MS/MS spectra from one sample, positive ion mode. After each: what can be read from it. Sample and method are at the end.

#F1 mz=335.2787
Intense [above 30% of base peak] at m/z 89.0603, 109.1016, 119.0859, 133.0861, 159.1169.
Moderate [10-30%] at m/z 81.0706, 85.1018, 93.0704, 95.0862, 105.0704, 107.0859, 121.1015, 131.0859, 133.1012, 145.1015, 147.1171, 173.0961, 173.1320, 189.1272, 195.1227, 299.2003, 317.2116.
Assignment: Ion C18H39O5+, likely [M+H]+ of C18H38O5; structure open. Likely class: Organooxygen compounds. A better scan would help confirm this. Observed at 10.4 min.
Structure candidates for C18H38O5 [M+H]+, most likely first: 0.30 2-[2-[2-(2-decoxyethoxy)ethoxy]ethoxy]ethanol, CCCCCCCCCCOCCOCCOCCOCCO; 0.07 2-[2-[2-[2-(3-methylnonoxy)ethoxy]ethoxy]ethoxy]ethanol, CCCCCCC(C)CCOCCOCCOCCOCCO; 0.05 2-[2-[2-[2-(8-methylnonoxy)ethoxy]ethoxy]ethoxy]ethanol, CC(C)CCCCCCCOCCOCCOCCOCCO; 0.03 2-[2-[2-[2-(7-methylnonoxy)ethoxy]ethoxy]ethoxy]ethanol, CCC(C)CCCCCCOCCOCCOCCOCCO; 0.55 none of these
Fragment ions: 195.1227 = C8H19O5+; 173.1320 = C13H17+; 159.1169 = C12H15+; 147.1171 = C11H15+; 131.0859 = C10H11+; 121.1015 = C9H13+; 119.0859 = C9H11+; 109.1016 = C8H13+; 107.0859 = C8H11+; 105.0704 = C8H9+; 95.0862 = C7H11+; 93.0704 = C7H9+; 85.1018 = C6H13+; 81.0706 = C6H9+

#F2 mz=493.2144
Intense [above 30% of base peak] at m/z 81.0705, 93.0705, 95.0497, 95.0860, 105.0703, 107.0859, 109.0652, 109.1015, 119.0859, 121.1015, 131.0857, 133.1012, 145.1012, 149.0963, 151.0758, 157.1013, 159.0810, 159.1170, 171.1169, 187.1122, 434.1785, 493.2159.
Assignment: Tentative formulas, best first: C19H33N4O11+ (score 0.30, explains 100%). By mass alone: 171.1169 C13H15+, 159.1170 C12H15+, 151.0758 C9H11O2+, 149.0963 C10H13O+, 131.0857 C10H11+, 121.1015 C9H13+, 119.0859 C9H11+, 109.1015 C8H13+, 109.0652 C7H9O+, 107.0859 C8H11+, 105.0703 C8H9+, 95.0860 C7H11+, 95.0497 C6H7O+, 93.0705 C7H9+, 81.0705 C6H9+. Observed at 10.4 min.

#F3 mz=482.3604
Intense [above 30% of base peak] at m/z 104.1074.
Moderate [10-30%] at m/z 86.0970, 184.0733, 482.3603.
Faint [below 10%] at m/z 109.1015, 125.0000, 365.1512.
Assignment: Likely the lipid LPC O-16:0 (C24H52NO6P, [M+H]+). Observed at 10.4 min.
Fragment ions: 482.3603 = C24H53NO6P+ precursor; 184.0733 = C5H15NO4P+; 125.0000 = C2H6O4P+; 104.1074 = C5H14NO+; 86.0970 = C5H12N+

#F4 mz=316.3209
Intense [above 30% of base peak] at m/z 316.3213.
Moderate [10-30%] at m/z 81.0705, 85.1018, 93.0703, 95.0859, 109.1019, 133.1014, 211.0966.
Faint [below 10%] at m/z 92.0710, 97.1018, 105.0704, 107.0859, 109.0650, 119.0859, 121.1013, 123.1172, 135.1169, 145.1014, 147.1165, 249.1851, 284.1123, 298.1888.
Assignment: Ion formula probably C19H42NO2+. The call may need more than this one scan. Observed at 10.4 min.

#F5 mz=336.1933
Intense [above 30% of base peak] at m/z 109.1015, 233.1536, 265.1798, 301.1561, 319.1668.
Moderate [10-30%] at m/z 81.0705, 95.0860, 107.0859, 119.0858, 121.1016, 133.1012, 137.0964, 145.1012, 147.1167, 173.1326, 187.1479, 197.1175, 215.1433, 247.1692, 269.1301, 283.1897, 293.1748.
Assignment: Probably not a sample metabolite as such: calcium adduct ion, CaC13H32N2O5+. Observed at 10.4 min.

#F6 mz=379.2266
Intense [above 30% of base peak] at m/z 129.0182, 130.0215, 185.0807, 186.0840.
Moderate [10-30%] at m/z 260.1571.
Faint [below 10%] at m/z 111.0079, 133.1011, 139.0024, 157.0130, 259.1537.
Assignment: The ion is C25H31O3+. A better scan would help confirm this. Much of the strong signal is not assigned to this ion. Observed at 10.5 min.

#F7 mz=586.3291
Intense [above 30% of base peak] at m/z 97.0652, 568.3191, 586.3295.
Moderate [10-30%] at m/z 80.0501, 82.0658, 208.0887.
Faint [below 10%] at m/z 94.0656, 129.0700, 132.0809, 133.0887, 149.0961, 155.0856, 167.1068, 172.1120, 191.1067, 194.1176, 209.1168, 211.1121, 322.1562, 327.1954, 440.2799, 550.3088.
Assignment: Tentative formulas, best first: C33H49NO6P+ (score 0.83, explains 100%); C35H44N3O5+ (score 0.09, explains 100%). Under C33H49NO6P+: fragment formulas: 568.3191 C33H47NO5P+, 550.3088 C33H45NO4P+, 327.1954 C21H27O3+, 322.1562 C17H25NO3P+, 211.1121 C15H15O+, 209.1168 C12H17O3+, 194.1176 C11H16NO2+, 191.1067 C12H15O2+, 172.1120 C12H14N+, 167.1068 C10H15O2+, 155.0856 C12H11+, 149.0961 C10H13O+, 132.0809 C9H10N+, 129.0700 C10H9+, 97.0652 C6H9O+, 94.0656 C6H8N+, 82.0658 C5H8N+, 80.0501 C5H6N+. Mass differences fit H2O to 568.3191. Observed at 10.6 min.

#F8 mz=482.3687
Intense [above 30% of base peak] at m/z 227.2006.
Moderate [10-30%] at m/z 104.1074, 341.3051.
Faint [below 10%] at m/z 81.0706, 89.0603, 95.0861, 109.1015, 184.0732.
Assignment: [M+NH4]+ of C24H48O8; a weak lead is CCCCCCCCCCCC(=O)OCCOCCOCCOCCOCCOCCO or something close to it. Observed at 10.6 min.
Structure candidates for C24H48O8 [M+NH4]+, most likely first: 0.70 CCCCCCCCCCCC(=O)OCCOCCOCCOCCOCCOCCO; 0.30 none of these
Fragment ions: 341.3051 = C21H41O3+; 227.2006 = C14H27O2+; 95.0861 = C7H11+

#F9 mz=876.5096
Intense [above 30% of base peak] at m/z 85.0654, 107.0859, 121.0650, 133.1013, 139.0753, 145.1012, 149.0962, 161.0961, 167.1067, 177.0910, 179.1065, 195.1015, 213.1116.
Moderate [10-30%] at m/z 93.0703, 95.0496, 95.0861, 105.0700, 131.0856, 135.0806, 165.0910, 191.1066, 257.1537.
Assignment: [M+NH4]+ of C47H70O14; a weak lead is CC1=CC(C)CC2(C)CCC(O2)C23CCC(C)(CC(O2)C2OC(C)(CC2=O)C2OC4(CCCC(O4)C(C)C(=O)OC4CC(C5(O)OCCC(C)C5O)OC4C=C1)CCC2O)O3 or something close to it. Observed at 10.6 min.
Fragment ions: 257.1537 = C17H21O2+; 213.1116 = C11H17O4+; 195.1015 = C11H15O3+; 191.1066 = C12H15O2+; 179.1065 = C11H15O2+; 177.0910 = C11H13O2+; 167.1067 = C10H15O2+; 165.0910 = C10H13O2+; 161.0961 = C11H13O+; 149.0962 = C10H13O+; 139.0753 = C8H11O2+; 135.0806 = C9H11O+; 131.0856 = C10H11+; 121.0650 = C8H9O+; 107.0859 = C8H11+; 105.0700 = C8H9+; 95.0861 = C7H11+; 95.0496 = C6H7O+; 93.0703 = C7H9+; 85.0654 = C5H9O+

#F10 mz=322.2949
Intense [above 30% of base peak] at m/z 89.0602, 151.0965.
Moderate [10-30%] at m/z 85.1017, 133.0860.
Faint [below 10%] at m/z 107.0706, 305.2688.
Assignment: [M+NH4]+ of C17H36O4; a weak lead is 2-[2-(2-undecoxyethoxy)ethoxy]ethanol, CCCCCCCCCCCOCCOCCOCCO or something close to it. Likely class: Organooxygen compounds. Observed at 10.6 min.
Structure candidates for C17H36O4 [M+NH4]+, most likely first: 0.69 2-[2-(2-undecoxyethoxy)ethoxy]ethanol, CCCCCCCCCCCOCCOCCOCCO; 0.07 2-[2-[2-(9-methyldecoxy)ethoxy]ethoxy]ethanol, CC(C)CCCCCCCCOCCOCCOCCO; 0.24 none of these
Fragment ions: 305.2688 = C17H37O4+; 151.0965 = C6H15O4+; 107.0706 = C4H11O3+; 85.1017 = C6H13+

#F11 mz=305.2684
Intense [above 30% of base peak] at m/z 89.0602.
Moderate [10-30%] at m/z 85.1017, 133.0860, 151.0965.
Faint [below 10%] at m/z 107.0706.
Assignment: [M+H]+ of C17H36O4; a weak lead is 2-[2-(2-undecoxyethoxy)ethoxy]ethanol, CCCCCCCCCCCOCCOCCOCCO or something close to it. Likely class: Organooxygen compounds. Observed at 10.6 min.
Structure candidates for C17H36O4 [M+H]+, most likely first: 0.69 2-[2-(2-undecoxyethoxy)ethoxy]ethanol, CCCCCCCCCCCOCCOCCOCCO; 0.04 2-[2-[2-(2-methyldecoxy)ethoxy]ethoxy]ethanol, CCCCCCCCC(C)COCCOCCOCCO; 0.27 none of these
Fragment ions: 151.0965 = C6H15O4+; 107.0706 = C4H11O3+; 85.1017 = C6H13+

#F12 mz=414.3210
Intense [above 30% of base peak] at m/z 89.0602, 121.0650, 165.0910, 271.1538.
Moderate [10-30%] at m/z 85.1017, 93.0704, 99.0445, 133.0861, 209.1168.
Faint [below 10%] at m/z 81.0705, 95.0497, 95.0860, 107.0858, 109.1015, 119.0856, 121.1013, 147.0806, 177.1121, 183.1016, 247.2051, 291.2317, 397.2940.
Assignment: Ion C23H44NO5+, likely [M+NH4]+ of C23H40O5; structure open. Observed at 10.6 min.
Structure candidates for C23H40O5 [M+NH4]+, most likely first: 0.30 CCCCCCC(C)(C)c1ccc(OCCOCCOCCOCCO)cc1; 0.70 none of these
Fragment ions: 271.1538 = C14H23O5+; 209.1168 = C12H17O3+; 183.1016 = C10H15O3+; 165.0910 = C10H13O2+; 147.0806 = C10H11O+; 121.0650 = C8H9O+; 109.1015 = C8H13+; 99.0445 = C5H7O2+; 95.0860 = C7H11+; 95.0497 = C6H7O+; 93.0704 = C7H9+; 85.1017 = C6H13+; 81.0705 = C6H9+

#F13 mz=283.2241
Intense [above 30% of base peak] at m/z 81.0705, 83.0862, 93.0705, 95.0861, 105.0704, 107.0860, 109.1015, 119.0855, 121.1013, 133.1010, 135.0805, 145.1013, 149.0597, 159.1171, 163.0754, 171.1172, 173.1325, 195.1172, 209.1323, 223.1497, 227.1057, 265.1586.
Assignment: Ion formula probably C17H31O3+. Observed at 10.7 min.
Fragment ions: 135.0805 = C9H11O+; 121.1013 = C9H13+; 119.0855 = C9H11+; 109.1015 = C8H13+; 107.0860 = C8H11+; 105.0704 = C8H9+; 95.0861 = C7H11+; 93.0705 = C7H9+; 83.0862 = C6H11+; 81.0705 = C6H9+

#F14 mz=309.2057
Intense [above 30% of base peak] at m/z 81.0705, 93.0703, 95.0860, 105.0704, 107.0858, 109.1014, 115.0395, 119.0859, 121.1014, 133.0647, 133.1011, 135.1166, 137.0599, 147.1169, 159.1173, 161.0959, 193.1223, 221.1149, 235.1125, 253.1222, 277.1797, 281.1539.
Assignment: Ion C18H29O4+, likely [M+H]+ of C18H28O4; structure open. Observed at 10.7 min.
Fragment ions: 277.1797 = C17H25O3+; 193.1223 = C12H17O2+; 161.0959 = C11H13O+; 159.1173 = C12H15+; 147.1169 = C11H15+; 137.0599 = C8H9O2+; 135.1166 = C10H15+; 133.0647 = C9H9O+; 121.1014 = C9H13+; 119.0859 = C9H11+; 115.0395 = C5H7O3+; 109.1014 = C8H13+; 107.0858 = C8H11+; 105.0704 = C8H9+; 95.0860 = C7H11+; 93.0703 = C7H9+; 81.0705 = C6H9+

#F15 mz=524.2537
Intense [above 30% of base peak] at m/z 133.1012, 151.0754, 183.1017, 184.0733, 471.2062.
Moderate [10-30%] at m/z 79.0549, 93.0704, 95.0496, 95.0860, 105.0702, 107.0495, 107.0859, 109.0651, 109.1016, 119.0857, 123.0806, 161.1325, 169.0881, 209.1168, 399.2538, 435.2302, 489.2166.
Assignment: Tentative formulas, best first: C32H34N3O4+ (score 0.35, explains 92%). Mass differences fit H2O + NH3 to 489.2166. By mass alone: 161.1325 C12H17+, 123.0806 C8H11O+, 119.0857 C9H11+, 109.1016 C8H13+, 109.0651 C7H9O+, 107.0859 C8H11+, 107.0495 C7H7O+, 105.0702 C8H9+, 95.0860 C7H11+, 95.0496 C6H7O+, 93.0704 C7H9+, 79.0549 C6H7+. Observed at 10.7 min.

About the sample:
Source given for the study: environmental samples
MS platform: Q Exactive
Preparation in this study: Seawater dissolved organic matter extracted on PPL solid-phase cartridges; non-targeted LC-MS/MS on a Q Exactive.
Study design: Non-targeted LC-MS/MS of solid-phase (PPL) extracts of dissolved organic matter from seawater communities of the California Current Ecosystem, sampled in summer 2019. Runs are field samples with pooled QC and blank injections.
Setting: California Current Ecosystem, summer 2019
Extract: PPL solid-phase extraction
Material: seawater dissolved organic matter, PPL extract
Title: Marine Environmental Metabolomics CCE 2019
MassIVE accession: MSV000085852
